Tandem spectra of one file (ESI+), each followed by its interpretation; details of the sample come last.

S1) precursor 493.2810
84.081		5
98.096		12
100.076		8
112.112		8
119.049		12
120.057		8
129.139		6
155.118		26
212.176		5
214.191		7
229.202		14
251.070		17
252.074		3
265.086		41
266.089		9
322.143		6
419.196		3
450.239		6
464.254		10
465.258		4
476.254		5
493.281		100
[M+H]+ of C28H36N4O4; a weak lead is O=C1C2c3cc(ccc3OC2c2ccc(O)cc2)C2CC(O)=NCCCN1CCCCNCCCN2 or something close to it. RT 2.1 min.
Chance of each structure for C28H36N4O4 [M+H]+: O=C1C2c3cc(ccc3OC2c2ccc(O)cc2)C2CC(O)=NCCCN1CCCCNCCCN2: 0.35 | O=C1CC2NCCCNCCCCN(CCCN1)C(=O)C=Cc1ccc(O)c(c1)Oc1ccc2cc1: 0.12 | O=C1CC2NCCCNCCCCN(CCCN1)C(=O)C1c3c(cccc32)OC1c1ccc(O)cc1: 0.11 | O=C1CC2NCCCCNCCCN(CCCN1)C(=O)C1c3cc2ccc3OC1c1ccc(O)cc1: 0.06 | something else: 0.36
Peak formulas, by exact mass: 84.081: C5H10N+ | 98.096: C6H12N+ | 100.076: C5H10NO+ | 112.112: C7H14N+ | 119.049: C8H7O+ | 120.057: C8H8O+• | 129.139: C7H17N2+ | 155.118: C8H15N2O+ | 212.176: C11H22N3O+ | 214.191: C11H24N3O+ | 229.202: C11H25N4O+ | 251.070: C16H11O3+ | 265.086: C17H13O3+ | 322.143: C20H20NO3+ | 419.196: C25H27N2O4+ (loss of C3H10N2) | 450.239: C26H32N3O4+ (loss of C2H5N) | 464.254: C27H34N3O4+ (loss of CH3N) | 476.254: C28H34N3O4+ (loss of NH3) | 493.281: C28H37N4O4+ precursor

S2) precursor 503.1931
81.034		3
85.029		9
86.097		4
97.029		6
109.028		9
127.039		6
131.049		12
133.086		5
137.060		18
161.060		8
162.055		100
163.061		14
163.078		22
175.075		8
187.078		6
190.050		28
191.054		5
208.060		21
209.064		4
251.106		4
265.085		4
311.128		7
Ion formula probably C26H31O10+. A better scan would help confirm this. Much of the strong signal is not assigned to this ion. RT 2.2 min.

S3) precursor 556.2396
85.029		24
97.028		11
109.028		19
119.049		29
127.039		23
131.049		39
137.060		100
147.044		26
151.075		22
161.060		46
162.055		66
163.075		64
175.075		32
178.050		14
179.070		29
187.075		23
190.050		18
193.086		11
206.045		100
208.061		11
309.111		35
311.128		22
Ion formula probably C26H38NO12+. RT 2.2 min.
Peak formulas, by exact mass: 85.029: C4H5O2+ | 97.028: C5H5O2+ | 109.028: C6H5O2+ | 119.049: C8H7O+ | 127.039: C6H7O3+ | 131.049: C9H7O+ | 137.060: C8H9O2+ | 147.044: C9H7O2+ | 151.075: C9H11O2+ | 161.060: C10H9O2+ | 162.055: C9H8NO2+ | 163.075: C10H11O2+ | 175.075: C11H11O2+ | 178.050: C9H8NO3+ | 179.070: C10H11O3+ | 187.075: C12H11O2+ | 190.050: C10H8NO3+ | 193.086: C11H13O3+ | 206.045: C10H8NO4+ | 208.061: C10H10NO4+

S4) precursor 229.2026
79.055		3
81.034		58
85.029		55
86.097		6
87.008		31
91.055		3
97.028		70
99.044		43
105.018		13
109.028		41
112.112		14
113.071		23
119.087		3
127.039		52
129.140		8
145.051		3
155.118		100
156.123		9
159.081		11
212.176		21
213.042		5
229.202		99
Composition C11H25N4O+; not identified further. A better scan would help confirm this. RT 2.2 min.

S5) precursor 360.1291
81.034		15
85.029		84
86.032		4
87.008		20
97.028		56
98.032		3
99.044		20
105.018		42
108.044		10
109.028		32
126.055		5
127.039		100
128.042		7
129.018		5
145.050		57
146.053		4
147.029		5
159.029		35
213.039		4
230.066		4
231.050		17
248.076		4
[M+NH4]+ of C15H18O9; probably O=C(O)CC(=O)OCC1OC(Oc2ccccc2)C(O)C(O)C1O or a near isomer. RT 2.2 min.
Chance of each structure for C15H18O9 [M+NH4]+: O=C(O)CC(=O)OCC1OC(Oc2ccccc2)C(O)C(O)C1O: 0.72 | something else: 0.28
Peak formulas, by exact mass: 81.034: C5H5O+ | 85.029: C4H5O2+ | 87.008: C3H3O3+ | 97.028: C5H5O2+ | 99.044: C5H7O2+ | 105.018: C3H5O4+ | 109.028: C6H5O2+ | 127.039: C6H7O3+ | 129.018: C5H5O4+ | 145.050: C6H9O4+ | 147.029: C5H7O5+ | 159.029: C6H7O5+ | 213.039: C9H9O6+ | 231.050: C9H11O7+ | 248.076: C9H14NO7+

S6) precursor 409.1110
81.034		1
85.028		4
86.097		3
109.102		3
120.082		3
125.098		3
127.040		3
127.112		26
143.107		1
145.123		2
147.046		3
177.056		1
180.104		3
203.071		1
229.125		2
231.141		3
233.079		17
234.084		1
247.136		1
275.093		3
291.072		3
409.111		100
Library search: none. No confident formula. Precursor loses C6H8O6 to 233.079. By mass alone: 145.123 C8H17O2+, 143.107 C8H15O2+, 86.097 C5H12N+, 85.028 C4H5O2+, 81.034 C5H5O+. RT 2.2 min.

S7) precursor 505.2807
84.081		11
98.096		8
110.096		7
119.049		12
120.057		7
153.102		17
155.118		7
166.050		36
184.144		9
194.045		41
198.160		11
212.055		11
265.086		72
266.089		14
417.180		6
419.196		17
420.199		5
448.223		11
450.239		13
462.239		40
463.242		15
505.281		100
Ion formula probably C29H37N4O4+. RT 2.1 min.
Peak formulas, by exact mass: 84.081: C5H10N+ | 98.096: C6H12N+ | 110.096: C7H12N+ | 119.049: C8H7O+ | 120.057: C8H8O+• | 153.102: C8H13N2O+ | 155.118: C8H15N2O+ | 166.050: C8H8NO3+ | 184.144: C9H18N3O+ | 194.045: C9H8NO4+ | 198.160: C10H20N3O+ | 265.086: C17H13O3+ | 417.180: C25H25N2O4+ (loss of C4H12N2) | 419.196: C25H27N2O4+ (loss of C4H10N2) | 448.223: C26H30N3O4+ (loss of C3H7N) | 450.239: C26H32N3O4+ (loss of C3H5N) | 462.239: C27H32N3O4+ (loss of C2H5N) | 505.281: C29H37N4O4+ precursor

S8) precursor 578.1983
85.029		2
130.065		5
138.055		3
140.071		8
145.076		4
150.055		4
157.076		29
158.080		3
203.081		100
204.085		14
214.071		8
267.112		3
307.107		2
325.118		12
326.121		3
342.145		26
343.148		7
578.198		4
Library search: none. No confident formula. By mass alone: 157.076 C10H9N2+, 130.065 C9H8N+. RT 2.1 min.

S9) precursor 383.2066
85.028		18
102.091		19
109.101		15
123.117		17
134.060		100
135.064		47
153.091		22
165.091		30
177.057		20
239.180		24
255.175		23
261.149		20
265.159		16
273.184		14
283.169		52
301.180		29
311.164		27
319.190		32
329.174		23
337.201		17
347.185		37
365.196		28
Ion C20H31O7+, likely [M+H]+ of C20H30O7; structure open. RT 2.3 min.
Peak formulas, by exact mass: 85.028: C4H5O2+ | 109.101: C8H13+ | 123.117: C9H15+ | 153.091: C9H13O2+ | 165.091: C10H13O2+ | 239.180: C18H23+ | 255.175: C18H23O+ | 261.149: C16H21O3+ | 265.159: C19H21O+ | 273.184: C18H25O2+ | 283.169: C19H23O2+ | 301.180: C19H25O3+ (loss of CH6O4) | 311.164: C20H23O3+ (loss of H8O4) | 319.190: C19H27O4+ (loss of CH2O2 + H2O) | 329.174: C20H25O4+ (loss of 3 H2O) | 337.201: C19H29O5+ (loss of CH2O2) | 347.185: C20H27O5+ (loss of 2 H2O) | 365.196: C20H29O6+ (loss of H2O)

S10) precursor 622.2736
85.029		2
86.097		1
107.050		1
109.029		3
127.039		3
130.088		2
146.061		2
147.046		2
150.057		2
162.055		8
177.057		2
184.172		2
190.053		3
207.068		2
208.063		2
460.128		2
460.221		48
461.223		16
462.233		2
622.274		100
Ion C31H41N3NaO9+, likely [M+Na]+ of C31H41N3O9; structure open. RT 2.1 min.
Chance of each structure for C31H41N3O9 [M+Na]+: O=C1CC(c2ccc(OC3OC(CO)C(O)C(O)C3O)cc2)NCCCCN(C(=O)C=Cc2ccc(O)cc2)CCCN1 (in silico): 0.09 | NCCCNCCCC(C(=O)C=Cc1ccc(O)cc1)N(C(=O)C=Cc1ccc(O)cc1)C1OC(CO)C(O)C(O)C1O: 0.09 | O=C(C=Cc1ccc(O)cc1)NCCCCNCCCNC(=O)C=Cc1ccc(OC2OC(CO)C(O)C(O)C2O)cc1 (in silico): 0.03 | O=C(C=Cc1ccc(OC2OC(CO)C(O)C(O)C2O)cc1)NCCCCNCCCNC(=O)C=Cc1ccc(O)cc1 (in silico): 0.03 | something else: 0.76
Peak formulas, by exact mass: 127.039: C6H7O3+ | 162.055: C9H8NO2+ | 460.221: C25H31N3NaO4+ | 622.274: C31H41N3NaO9+ precursor

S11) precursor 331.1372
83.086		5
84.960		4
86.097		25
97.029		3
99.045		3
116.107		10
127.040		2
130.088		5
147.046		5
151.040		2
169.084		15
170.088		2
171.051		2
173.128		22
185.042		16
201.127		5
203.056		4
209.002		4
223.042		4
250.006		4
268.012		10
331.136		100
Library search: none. No confident formula. Precursor loses C6H10O5 to 169.084. By mass alone: 127.040 C6H7O3+, 99.045 C5H7O2+, 97.029 C5H5O2+, 86.097 C5H12N+, 83.086 C6H11+. Possible markers: 86.097 (leucine or isoleucine immonium). RT 2.2 min.

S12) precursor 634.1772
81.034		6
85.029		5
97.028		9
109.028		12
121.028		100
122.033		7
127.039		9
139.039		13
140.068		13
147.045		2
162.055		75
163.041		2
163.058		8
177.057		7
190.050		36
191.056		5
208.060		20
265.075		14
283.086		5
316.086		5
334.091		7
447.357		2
Ion formula probably C29H32NO15+. A better scan would help confirm this. RT 2.2 min.
Peak formulas, by exact mass: 81.034: C5H5O+ | 85.029: C4H5O2+ | 97.028: C5H5O2+ | 109.028: C6H5O2+ | 121.028: C7H5O2+ | 127.039: C6H7O3+ | 139.039: C7H7O3+ | 162.055: C9H8NO2+ | 190.050: C10H8NO3+ | 208.060: C10H10NO4+ | 265.075: C16H11NO3+• | 316.086: C9H18NO11+ | 334.091: C16H16NO7+

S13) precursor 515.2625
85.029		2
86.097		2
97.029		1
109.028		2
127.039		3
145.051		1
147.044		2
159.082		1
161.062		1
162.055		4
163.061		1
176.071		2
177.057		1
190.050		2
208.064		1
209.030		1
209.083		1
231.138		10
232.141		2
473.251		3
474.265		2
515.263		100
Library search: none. No confident formula. Precursor loses C2H2O to 473.251. By mass alone: 86.097 C5H12N+, 85.029 C4H5O2+. Possible markers: 86.097 (leucine or isoleucine immonium). RT 2.2 min.

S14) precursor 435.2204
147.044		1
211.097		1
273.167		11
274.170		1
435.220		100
Ion formula probably C18H36NaO10+. RT 2.1 min.
Peak formulas, by exact mass: 147.044: C9H7O2+ | 211.097: C11H15O4+ | 273.167: C12H26NaO5+ | 435.220: C18H36NaO10+ precursor

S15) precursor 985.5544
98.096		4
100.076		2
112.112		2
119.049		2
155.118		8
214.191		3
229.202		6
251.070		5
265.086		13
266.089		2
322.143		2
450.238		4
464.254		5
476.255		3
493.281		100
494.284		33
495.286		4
Ion formula probably C56H73N8O8+. RT 2.1 min.
Peak formulas, by exact mass: 98.096: C6H12N+ | 155.118: C8H15N2O+ | 229.202: C11H25N4O+ | 251.070: C16H11O3+

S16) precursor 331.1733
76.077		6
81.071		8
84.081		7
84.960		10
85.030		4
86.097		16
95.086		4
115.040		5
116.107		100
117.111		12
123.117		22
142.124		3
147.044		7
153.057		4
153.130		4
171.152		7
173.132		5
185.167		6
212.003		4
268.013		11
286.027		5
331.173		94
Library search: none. No confident formula. By mass alone: 123.117 C9H15+, 86.097 C5H12N+, 84.081 C5H10N+, 81.071 C6H9+, 76.077 C3H10NO+. Possible markers: 86.097 (leucine or isoleucine immonium). RT 2.1 min.

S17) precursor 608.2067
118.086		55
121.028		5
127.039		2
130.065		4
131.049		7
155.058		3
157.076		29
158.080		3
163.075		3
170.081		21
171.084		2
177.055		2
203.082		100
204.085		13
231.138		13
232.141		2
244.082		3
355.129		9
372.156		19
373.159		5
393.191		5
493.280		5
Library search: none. No confident formula. By mass alone: 157.076 C10H9N2+, 118.086 C5H12NO2+. RT 2.2 min.

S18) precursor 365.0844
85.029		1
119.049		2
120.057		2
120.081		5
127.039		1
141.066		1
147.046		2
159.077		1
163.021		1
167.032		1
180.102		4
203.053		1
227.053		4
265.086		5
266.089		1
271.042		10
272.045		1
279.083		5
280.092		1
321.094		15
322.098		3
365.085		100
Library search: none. No confident formula. Precursor loses CO2 to 321.094, C3H2O3 to 279.083. By mass alone: 141.066 C6H9N2O2+, 127.039 C6H7O3+, 120.081 C8H10N+, 85.029 C4H5O2+. Possible markers: 120.081 (phenylalanine immonium). RT 2.2 min.

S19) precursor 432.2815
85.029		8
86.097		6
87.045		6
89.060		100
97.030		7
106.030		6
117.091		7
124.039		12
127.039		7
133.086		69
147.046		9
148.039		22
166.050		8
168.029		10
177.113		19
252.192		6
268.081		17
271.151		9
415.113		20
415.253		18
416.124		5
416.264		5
Ion formula probably C18H42NO10+. This ion alone may not settle the call. RT 2.1 min.
Peak formulas, by exact mass: 85.029: C4H5O2+ | 87.045: C4H7O2+ | 89.060: C4H9O2+ | 117.091: C6H13O2+ | 127.039: C6H7O3+ | 133.086: C6H13O3+ | 166.050: C8H8NO3+ | 168.029: C7H6NO4+ | 177.113: C8H17O4+ | 415.253: C18H39O10+ (loss of NH3)

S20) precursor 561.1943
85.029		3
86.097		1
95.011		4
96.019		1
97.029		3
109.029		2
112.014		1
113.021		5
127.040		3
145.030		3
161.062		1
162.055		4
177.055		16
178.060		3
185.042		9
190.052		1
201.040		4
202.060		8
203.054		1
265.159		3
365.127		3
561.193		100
[M+Na]+ of C26H34O12; a weak lead is COc1cc(C(O)C(COC2OC(CO)C(O)C(O)C2O)Oc2ccc(C=CCO)cc2OC)ccc1O or something close to it. RT 2.2 min.
Peak formulas, by exact mass: 85.029: C4H5O2+ | 95.011: C3H4NaO2+ | 97.029: C5H5O2+ | 113.021: C3H6NaO3+ | 177.055: C10H9O3+ | 185.042: C6H10NaO5+ | 201.040: C8H9O6+ | 202.060: C10H11NaO3+• | 203.054: C8H11O6+ | 265.159: C19H21O+ | 561.193: C26H34NaO12+ precursor

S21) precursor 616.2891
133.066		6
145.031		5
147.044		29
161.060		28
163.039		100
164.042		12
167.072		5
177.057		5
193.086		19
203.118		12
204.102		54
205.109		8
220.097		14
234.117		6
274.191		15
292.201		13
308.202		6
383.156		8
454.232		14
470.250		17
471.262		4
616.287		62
Ion C31H42N3O10+, likely [M+H]+ of C31H41N3O10; structure open. RT 2.1 min.
Peak formulas, by exact mass: 147.044: C9H7O2+ | 161.060: C10H9O2+ | 163.039: C9H7O3+ | 193.086: C11H13O3+ | 203.118: C12H15N2O+ | 204.102: C12H14NO2+ | 220.097: C12H14NO3+ | 274.191: C16H24N3O+ | 292.201: C16H26N3O2+ | 308.202: C21H26NO+ | 454.232: C25H32N3O5+ | 470.250: C22H36N3O8+ | 616.287: C31H42N3O10+ precursor

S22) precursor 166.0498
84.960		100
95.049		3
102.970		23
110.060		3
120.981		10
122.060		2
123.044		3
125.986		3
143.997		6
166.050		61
Reads as calcium adduct ion (CaC2H12N3O3+). RT 2.2 min.

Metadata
Organism: Zea mays with Bacillus subtilis
Mass spectrometer: Q-Exactive
Preparation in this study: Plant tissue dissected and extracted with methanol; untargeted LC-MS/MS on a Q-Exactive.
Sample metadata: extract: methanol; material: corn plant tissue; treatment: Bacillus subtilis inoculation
Title: Corn-Bacillus Interaction V
